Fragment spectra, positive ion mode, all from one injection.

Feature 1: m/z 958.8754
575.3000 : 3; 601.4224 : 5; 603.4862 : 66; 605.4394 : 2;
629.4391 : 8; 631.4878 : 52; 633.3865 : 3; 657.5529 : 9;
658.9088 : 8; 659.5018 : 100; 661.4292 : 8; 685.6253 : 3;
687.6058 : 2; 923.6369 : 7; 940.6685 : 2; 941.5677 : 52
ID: Tentative composition C61H116NO6+. This scan alone may not settle the call. Much of the strong signal is not assigned to this ion. Eluted at 1542 s.

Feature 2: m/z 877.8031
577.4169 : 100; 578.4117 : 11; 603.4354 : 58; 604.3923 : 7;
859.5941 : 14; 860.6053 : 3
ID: Tentative composition C55H106NO6+. What was isolated is the M+1 isotope of that ion. Eluted at 1493 s.

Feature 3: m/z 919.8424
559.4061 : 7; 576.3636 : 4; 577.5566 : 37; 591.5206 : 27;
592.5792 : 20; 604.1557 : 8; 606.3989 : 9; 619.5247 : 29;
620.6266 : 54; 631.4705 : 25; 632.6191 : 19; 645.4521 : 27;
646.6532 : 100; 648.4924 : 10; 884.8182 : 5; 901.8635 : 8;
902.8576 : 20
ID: Tentative composition C57H111N2O6+. This ion alone may not settle the call. Estimated probability 0.58. Eluted at 1512 s.

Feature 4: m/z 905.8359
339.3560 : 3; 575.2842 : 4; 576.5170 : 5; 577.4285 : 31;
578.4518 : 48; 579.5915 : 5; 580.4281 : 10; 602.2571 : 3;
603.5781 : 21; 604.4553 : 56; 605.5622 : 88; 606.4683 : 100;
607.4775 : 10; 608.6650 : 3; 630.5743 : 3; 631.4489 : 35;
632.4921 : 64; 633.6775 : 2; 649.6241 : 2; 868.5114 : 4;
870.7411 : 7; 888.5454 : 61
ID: Tentative composition C57H110NO6+. What was isolated is the M+1 isotope of that ion. Eluted at 1484 s.

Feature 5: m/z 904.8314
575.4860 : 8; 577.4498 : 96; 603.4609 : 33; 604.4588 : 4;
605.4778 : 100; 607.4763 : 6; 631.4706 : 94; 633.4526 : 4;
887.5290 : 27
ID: Tentative composition C57H110NO6+. This scan alone may not settle the call. Much of the strong signal is not assigned to this ion. Eluted at 1506 s.

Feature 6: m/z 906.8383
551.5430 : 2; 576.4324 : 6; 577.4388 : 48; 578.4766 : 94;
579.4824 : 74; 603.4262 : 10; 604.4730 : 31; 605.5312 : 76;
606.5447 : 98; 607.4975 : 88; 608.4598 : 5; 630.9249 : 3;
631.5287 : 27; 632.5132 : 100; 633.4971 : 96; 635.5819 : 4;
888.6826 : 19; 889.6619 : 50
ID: Tentative composition C57H110NO6+. What was isolated is the M+2 isotope of that ion. Eluted at 1497 s.

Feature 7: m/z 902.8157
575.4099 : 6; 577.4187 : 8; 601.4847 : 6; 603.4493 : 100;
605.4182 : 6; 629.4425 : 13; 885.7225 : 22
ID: Tentative composition C57H108NO6+. Much of the strong signal is not assigned to this ion. Eluted at 1531 s.

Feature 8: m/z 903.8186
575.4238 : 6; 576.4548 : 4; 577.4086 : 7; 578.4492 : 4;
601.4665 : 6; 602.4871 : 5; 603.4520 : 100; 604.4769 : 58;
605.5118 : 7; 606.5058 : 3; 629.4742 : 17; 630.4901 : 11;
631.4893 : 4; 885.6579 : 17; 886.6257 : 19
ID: Tentative composition C57H108NO6+. What was isolated is the M+1 isotope of that ion. Eluted at 1474 s.

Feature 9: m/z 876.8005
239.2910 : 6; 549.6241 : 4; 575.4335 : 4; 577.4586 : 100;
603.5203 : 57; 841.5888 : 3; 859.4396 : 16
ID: Tentative composition C55H106NO6+. This scan alone may not settle the call. Much of the strong signal is not assigned to this ion. Eluted at 1510 s.

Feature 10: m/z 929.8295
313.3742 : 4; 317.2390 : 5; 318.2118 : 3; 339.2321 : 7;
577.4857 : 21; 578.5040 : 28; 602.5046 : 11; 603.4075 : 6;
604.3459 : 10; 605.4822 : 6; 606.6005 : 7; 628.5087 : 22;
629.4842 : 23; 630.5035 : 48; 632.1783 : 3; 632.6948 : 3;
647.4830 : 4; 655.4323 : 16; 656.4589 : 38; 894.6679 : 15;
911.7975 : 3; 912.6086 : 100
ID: Tentative composition C59H110NO6+. What was isolated is the M+1 isotope of that ion. Eluted at 1487 s.

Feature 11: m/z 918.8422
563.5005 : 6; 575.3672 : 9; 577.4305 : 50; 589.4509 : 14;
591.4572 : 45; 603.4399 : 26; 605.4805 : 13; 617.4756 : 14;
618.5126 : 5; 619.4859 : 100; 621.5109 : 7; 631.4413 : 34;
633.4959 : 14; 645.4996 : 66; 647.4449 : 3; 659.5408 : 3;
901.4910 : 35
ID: Tentative composition C58H112NO6+. This scan alone may not settle the call. Much of the strong signal is not assigned to this ion. Eluted at 1533 s.

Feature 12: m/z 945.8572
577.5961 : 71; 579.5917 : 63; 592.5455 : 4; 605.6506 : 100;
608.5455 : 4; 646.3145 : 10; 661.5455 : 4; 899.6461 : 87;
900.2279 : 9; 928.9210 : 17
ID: Tentative composition C59H113N2O6+. This ion alone may not settle the call. Estimated probability 0.58. Eluted at 1504 s.

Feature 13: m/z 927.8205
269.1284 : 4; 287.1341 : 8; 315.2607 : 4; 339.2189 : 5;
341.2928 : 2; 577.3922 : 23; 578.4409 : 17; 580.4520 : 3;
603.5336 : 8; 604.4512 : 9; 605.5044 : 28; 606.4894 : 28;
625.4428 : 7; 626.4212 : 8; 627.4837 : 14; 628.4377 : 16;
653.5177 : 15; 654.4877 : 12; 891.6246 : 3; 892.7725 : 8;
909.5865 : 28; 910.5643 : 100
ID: Tentative composition C59H108NO6+. What was isolated is the M+1 isotope of that ion. Eluted at 1458 s.

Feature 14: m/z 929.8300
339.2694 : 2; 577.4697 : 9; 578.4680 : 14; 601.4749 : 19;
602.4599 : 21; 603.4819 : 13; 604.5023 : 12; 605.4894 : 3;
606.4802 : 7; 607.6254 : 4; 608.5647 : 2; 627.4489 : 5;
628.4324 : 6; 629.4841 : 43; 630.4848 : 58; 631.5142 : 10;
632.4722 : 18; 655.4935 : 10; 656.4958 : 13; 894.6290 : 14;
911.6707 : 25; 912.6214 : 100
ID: Tentative composition C58H109N2O6+. This ion alone may not settle the call. Much of the strong signal is not assigned to this ion. Eluted at 1455 s.

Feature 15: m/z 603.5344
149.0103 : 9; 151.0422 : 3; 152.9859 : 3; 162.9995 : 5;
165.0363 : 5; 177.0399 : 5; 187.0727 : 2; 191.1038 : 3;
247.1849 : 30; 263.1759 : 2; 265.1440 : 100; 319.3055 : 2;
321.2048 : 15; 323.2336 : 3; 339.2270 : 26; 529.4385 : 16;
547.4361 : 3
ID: Tentative composition C39H71O4+. Eluted at 1521 s.

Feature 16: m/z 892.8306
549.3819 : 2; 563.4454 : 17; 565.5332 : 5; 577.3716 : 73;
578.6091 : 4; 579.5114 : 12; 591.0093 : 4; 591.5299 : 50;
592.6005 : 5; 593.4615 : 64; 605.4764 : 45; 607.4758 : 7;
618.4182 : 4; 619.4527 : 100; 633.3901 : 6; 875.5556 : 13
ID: Tentative composition C56H110NO6+. Much of the strong signal is not assigned to this ion. Eluted at 1538 s.

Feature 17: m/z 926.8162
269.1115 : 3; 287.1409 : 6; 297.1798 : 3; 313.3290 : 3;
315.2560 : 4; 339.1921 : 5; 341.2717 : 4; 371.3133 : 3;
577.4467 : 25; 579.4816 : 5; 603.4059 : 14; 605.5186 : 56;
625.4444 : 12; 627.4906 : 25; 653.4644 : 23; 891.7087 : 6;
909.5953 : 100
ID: Tentative composition C59H108NO6+. Much of the strong signal is not assigned to this ion. Eluted at 1461 s.

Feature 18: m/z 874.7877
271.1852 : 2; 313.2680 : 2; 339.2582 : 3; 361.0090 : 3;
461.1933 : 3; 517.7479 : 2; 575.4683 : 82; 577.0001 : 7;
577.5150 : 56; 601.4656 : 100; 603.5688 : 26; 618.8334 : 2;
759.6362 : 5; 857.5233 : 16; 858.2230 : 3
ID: Fragments: 577.5150 C37H69O4+, 575.4683 C36H63O5+. Tentative composition C55H104NO6+. Estimated probability 0.79. Eluted at 1461 s.

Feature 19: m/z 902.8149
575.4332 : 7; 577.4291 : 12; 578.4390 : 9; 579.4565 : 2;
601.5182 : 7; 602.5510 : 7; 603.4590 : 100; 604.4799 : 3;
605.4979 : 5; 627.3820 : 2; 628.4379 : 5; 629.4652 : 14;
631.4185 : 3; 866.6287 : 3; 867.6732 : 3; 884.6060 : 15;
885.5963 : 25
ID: Tentative composition C57H108NO6+. Much of the strong signal is not assigned to this ion. Eluted at 1445 s.

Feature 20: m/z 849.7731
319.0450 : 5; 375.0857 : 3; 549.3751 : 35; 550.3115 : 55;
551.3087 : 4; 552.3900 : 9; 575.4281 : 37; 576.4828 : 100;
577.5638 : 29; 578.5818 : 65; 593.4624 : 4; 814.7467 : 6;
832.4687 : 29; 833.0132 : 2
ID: Tentative composition C53H102NO6+. What was isolated is the M+1 isotope of that ion. Eluted at 1450 s.

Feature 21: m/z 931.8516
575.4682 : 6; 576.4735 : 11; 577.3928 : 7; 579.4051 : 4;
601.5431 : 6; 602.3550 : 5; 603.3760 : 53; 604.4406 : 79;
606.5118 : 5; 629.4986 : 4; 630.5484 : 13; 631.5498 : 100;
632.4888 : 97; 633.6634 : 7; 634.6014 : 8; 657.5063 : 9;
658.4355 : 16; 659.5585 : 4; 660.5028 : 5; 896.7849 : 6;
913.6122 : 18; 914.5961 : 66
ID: Tentative composition C59H112NO6+. What was isolated is the M+1 isotope of that ion. Eluted at 1492 s.

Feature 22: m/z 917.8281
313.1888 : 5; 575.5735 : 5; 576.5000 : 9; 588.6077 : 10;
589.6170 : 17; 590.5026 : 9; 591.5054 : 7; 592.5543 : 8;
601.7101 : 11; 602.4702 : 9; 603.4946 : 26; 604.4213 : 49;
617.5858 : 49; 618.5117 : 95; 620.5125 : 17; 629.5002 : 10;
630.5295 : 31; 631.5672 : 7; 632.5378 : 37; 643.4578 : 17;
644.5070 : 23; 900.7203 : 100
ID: Tentative composition C58H110NO6+. What was isolated is the M+1 isotope of that ion. Eluted at 1498 s.

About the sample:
Organism or sample type: Mus musculus
Acquired on: LTQ-FT Thermo Scientific
Preparation in this study: Lipid droplets isolated from mouse liver, lipids extracted, diluted 1:50 for TG and 1:3 for phospholipids; reverse-phase C18 UHPLC (Hypersil GOLD) with positive ESI on LTQ-FT Ultra.
Treatment: fed high-fat diet
Genotype: wild type
Method: phospholipid positive mode LC-MS, FT-ICR
Material: hepatocyte lipid droplets
Project: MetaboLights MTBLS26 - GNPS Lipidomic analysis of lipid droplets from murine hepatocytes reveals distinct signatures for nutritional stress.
